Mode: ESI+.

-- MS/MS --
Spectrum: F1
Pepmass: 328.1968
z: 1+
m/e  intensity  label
87.044  57  C4H7O2+
89.060  405  C4H9O2+
117.055  1000  C5H9O3+
133.086  251  C6H13O3+
161.081  63  C7H13O4+
177.112  70  C8H17O4+
247.097  42
265.107  39
275.092  32
275.128  46
283.175  84  C12H27O7+
293.103  69
293.138  51
310.129  50
311.115  69
311.174  130
Tentatively COC(=O)COCCOCCOCCOCCOCCO or a related isomer (C13H26O8, [M+NH4]+). Confidence 0.52. Retention time: 3.6 min.
Possible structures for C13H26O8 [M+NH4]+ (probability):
COC(=O)COCCOCCOCCOCCOCCO (24%)
not listed (76%)

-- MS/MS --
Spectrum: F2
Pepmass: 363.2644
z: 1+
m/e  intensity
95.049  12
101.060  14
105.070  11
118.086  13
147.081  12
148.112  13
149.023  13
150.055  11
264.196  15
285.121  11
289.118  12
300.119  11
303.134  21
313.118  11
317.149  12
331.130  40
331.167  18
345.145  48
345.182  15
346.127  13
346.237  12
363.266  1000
Neutral losses: NH3 to 346.237. By mass alone: 148.112 C10H14N+, 118.086 C5H12NO2+, 105.070 C8H9+, 101.060 C5H9O2+, 95.049 C6H7O+. Retention time: 3.9 min.

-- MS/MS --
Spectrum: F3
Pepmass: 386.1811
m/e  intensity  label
217.086  249
245.117  250  C15H17O3+
259.096  284  C15H15O4+
259.132  232  C16H19O3+
273.112  272  C16H17O4+
277.107  266  C15H17O5+
287.091  278  C16H15O5+
287.127  497  C17H19O4+
291.086  238  C15H15O6+
305.102  508  C16H17O6+
305.138  512  C17H21O5+
315.122  335  C18H19O5+
323.112  469  C16H19O7+
323.252  400
333.096  473
333.133  715  C18H21O6+
337.092  247
341.263  596
351.107  1000
351.144  882  C18H23O7+
369.118  649
369.155  411  C18H25O8+
Likely formula C18H24O8 ([M+NH4]+, ion C18H28NO8+). Confidence 0.97. Retention time: 3.6 min.

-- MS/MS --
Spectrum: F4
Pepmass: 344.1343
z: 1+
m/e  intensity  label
148.112  360  C10H14N+
178.050  385  C9H8NO3+
196.060  272  C9H10NO4+
197.173  630
217.087  274  C13H13O3+
231.102  304  C14H15O3+
235.097  376  C13H15O4+
238.071  312  C11H12NO5+
245.081  274  C14H13O4+
245.118  365
249.076  277  C13H13O5+
263.092  452  C14H15O5+
263.128  500
273.112  308
281.102  520  C14H17O6+
291.087  379  C15H15O6+
291.123  724
309.097  962  C15H17O7+
309.134  1000
312.200  591
327.108  574  C15H19O8+
327.144  627
Best ion formula, uncertain: C15H22NO8+. This ion alone may not settle the call. Confidence 0.71. Retention time: 3.7 min.

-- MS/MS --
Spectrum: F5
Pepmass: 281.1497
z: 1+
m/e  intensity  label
87.044  321  C4H7O2+
89.060  77
103.039  137  C4H7O3+
117.055  115  C5H9O3+
120.081  94  C8H10N+
124.076  146  C7H10NO+
127.075  166  C7H11O2+
129.055  83  C6H9O3+
133.086  62
180.102  142  C10H14NO2+
207.077  286  C10H11N2O3+
208.134  83  C12H18NO2+
221.095  119
221.130  73
236.128  85  C13H18NO3+
249.088  68
249.124  190  C13H17N2O3+
253.155  70  C13H21N2O3+
263.102  77
263.143  139
264.123  125  C14H18NO4+
281.150  1000  C14H21N2O4+ precursor
Best ion formula, uncertain: C14H21N2O4+. Confidence 0.84. Retention time: 3.6 min.

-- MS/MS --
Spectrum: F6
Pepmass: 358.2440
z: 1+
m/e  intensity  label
89.060  740  C4H9O2+
103.075  1000  C5H11O2+
133.086  519  C6H13O3+
147.102  397  C7H15O3+
148.112  55
177.112  135  C8H17O4+
217.087  45
231.102  41
245.081  37
249.113  38
259.097  47
259.133  35
263.092  43
277.107  88
295.118  75
305.102  69
305.139  50
323.113  153
323.149  65
341.124  96
341.217  354  C15H33O8+
358.239  40
Tentatively COCCOCCOCCOCCOCCOCCOCCO or a related isomer (C15H32O8, [M+NH4]+). Likely class: Organooxygen compounds. Confidence 0.51. Retention time: 3.9 min.
Possible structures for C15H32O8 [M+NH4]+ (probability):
COCCOCCOCCOCCOCCOCCOCCO (40%)
not listed (60%)

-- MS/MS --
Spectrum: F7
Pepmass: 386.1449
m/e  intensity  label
217.087  229
231.102  250  C14H15O3+
245.117  275  C15H17O3+
259.097  324  C15H15O4+
273.112  288  C16H17O4+
277.108  246  C15H17O5+
287.092  256  C16H15O5+
287.128  464
291.087  290  C15H15O6+
291.123  233  C16H19O5+
305.102  547  C16H17O6+
305.139  548
315.123  333
323.113  521  C16H19O7+
323.150  250
333.096  516  C17H17O7+
333.134  744
351.107  935  C17H19O8+
351.145  1000
368.132  228
369.119  625  C17H21O9+
369.156  462
Likely formula C17H20O9 ([M+NH4]+, ion C17H24NO9+). Confidence 0.93. Retention time: 3.7 min.

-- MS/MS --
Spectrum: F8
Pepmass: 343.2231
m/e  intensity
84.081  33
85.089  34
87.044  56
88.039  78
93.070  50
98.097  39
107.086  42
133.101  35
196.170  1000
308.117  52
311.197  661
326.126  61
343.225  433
Neutral losses: CH4O to 311.197. By mass alone: 93.070 C7H9+, 88.039 C3H6NO2+, 87.044 C4H7O2+. Tentative formulas, best first: C17H31N2O5+, score 0.37. Retention time: 3.9 min.

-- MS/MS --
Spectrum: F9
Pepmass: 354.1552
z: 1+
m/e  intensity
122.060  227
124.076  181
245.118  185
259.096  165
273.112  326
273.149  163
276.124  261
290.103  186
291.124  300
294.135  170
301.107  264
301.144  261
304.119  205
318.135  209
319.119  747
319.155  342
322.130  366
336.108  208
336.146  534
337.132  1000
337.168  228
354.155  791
Composition C17H24NO7+; not identified further. Retention time: 3.9 min.

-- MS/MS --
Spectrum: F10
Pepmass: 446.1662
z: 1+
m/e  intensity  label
87.044  312  C4H7O2+
89.060  800  C4H9O2+
103.039  1000  C4H7O3+
133.086  576  C6H13O3+
273.112  192  C16H17O4+
287.092  222  C16H15O5+
305.102  217  C16H17O6+
315.087  178  C17H15O6+
319.118  256  C17H19O6+
329.102  180  C18H17O6+
333.097  244  C17H17O7+
347.112  375  C18H19O7+
347.150  222
351.108  278  C17H19O8+
365.123  440  C18H21O8+
375.106  206
375.145  231
379.099  189
383.134  269  C18H23O9+
393.118  436  C19H21O9+
393.156  284
411.126  585
Likely formula C19H24O11 ([M+NH4]+, ion C19H28NO11+). Confidence 0.89. Retention time: 3.7 min.

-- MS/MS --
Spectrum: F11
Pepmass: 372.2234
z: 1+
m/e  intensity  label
89.060  319  C4H9O2+
114.091  42
117.055  1000  C5H9O3+
133.086  240  C6H13O3+
161.081  98  C7H13O4+
177.112  50  C8H17O4+
231.102  41
242.175  44  C13H24NO3+
245.117  39
259.097  35
259.202  38
273.112  49
277.108  40
291.123  70
309.134  50
319.118  91
319.155  31
323.116  31
337.092  39
337.129  138
355.141  84
355.197  94  C15H31O9+
Tentatively COC(=O)COCCOCCOCCOCCOCCOCCO or a related isomer (C15H30O9, [M+NH4]+). Likely class: Carboxylic acids and derivatives. Confidence 0.51. Retention time: 3.9 min.
Possible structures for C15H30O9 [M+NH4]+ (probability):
COC(=O)COCCOCCOCCOCCOCCOCCO (17%)
O=C(O)CCOCCOCCOCCOCCOCCOCCO (4%)
not listed (79%)

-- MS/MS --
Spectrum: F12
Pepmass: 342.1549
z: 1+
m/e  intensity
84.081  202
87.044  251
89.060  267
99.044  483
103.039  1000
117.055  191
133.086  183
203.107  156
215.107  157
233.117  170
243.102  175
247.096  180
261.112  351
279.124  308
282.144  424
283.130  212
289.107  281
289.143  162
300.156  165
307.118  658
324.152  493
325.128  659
Neutral losses: NH3 to 325.128, H2O + NH3 to 307.118. Tentative formulas, best first: C16H24NO7+, score 0.83. Under C16H24NO7+: main product ions: 325.128 C16H21O7+, 307.118 C16H19O6+, 289.107 C16H17O5+, 279.124 C15H19O5+, 261.112 C15H17O4+, 247.096 C14H15O4+, 243.102 C15H15O3+, 233.117 C14H17O3+, 215.107 C14H15O2+, 203.107 C13H15O2+, 133.086 C6H13O3+, 117.055 C5H9O3+, 103.039 C4H7O3+, 99.044 C5H7O2+, 89.060 C4H9O2+, 87.044 C4H7O2+. Retention time: 4.0 min.

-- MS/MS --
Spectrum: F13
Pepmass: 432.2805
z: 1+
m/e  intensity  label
87.044  61  C4H7O2+
89.060  1000  C4H9O2+ from *CCOCCO
133.086  697  C6H13O3+ from *CCOCCOCCO
177.112  172  C8H17O4+ from *CCOCCOCCOCCO
221.138  33
415.254  155  C18H39O10+
[M+NH4]+ of C18H38O10, probably Nonaethylene glycol, OCCOCCOCCOCCOCCOCCOCCOCCOCCO. Likely class: Organooxygen compounds. Confidence 0.88. Retention time: 3.7 min.
Possible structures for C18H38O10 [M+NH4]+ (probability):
Nonaethylene glycol, OCCOCCOCCOCCOCCOCCOCCOCCOCCO (88%)
not listed (12%)

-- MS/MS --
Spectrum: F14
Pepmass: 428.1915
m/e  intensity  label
75.044  288  C3H7O2+
111.044  324  C6H7O2+
127.039  328  C6H7O3+
141.055  315  C7H9O3+
155.034  331  C7H7O4+
169.050  474  C8H9O4+
201.076  452  C9H13O5+
273.112  251
301.107  327  C17H17O5+
319.118  273  C17H19O6+
329.102  333  C18H17O6+
329.139  409  C19H21O5+
333.098  276  C17H17O7+
347.112  590  C18H19O7+
347.150  377  C19H23O6+
357.134  327  C20H21O6+
365.124  433  C18H21O8+
375.107  539
375.145  549  C20H23O7+
393.118  1000
393.157  637
411.123  552
Likely formula C20H26O9 ([M+NH4]+, ion C20H30NO9+). Confidence 0.97. Retention time: 3.7 min.

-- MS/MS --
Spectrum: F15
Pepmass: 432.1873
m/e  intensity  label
87.044  58  C4H7O2+
89.060  1000  C4H9O2+
133.086  708  C6H13O3+
177.112  171  C8H17O4+
221.138  30
415.254  147
Best ion formula, uncertain: C19H30NO10+. Confidence 0.81. Retention time: 3.7 min.

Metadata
Source given for the study: Ocean Environmental Samples
Acquired on: Q Exactive
Method: Q Exactive
Title: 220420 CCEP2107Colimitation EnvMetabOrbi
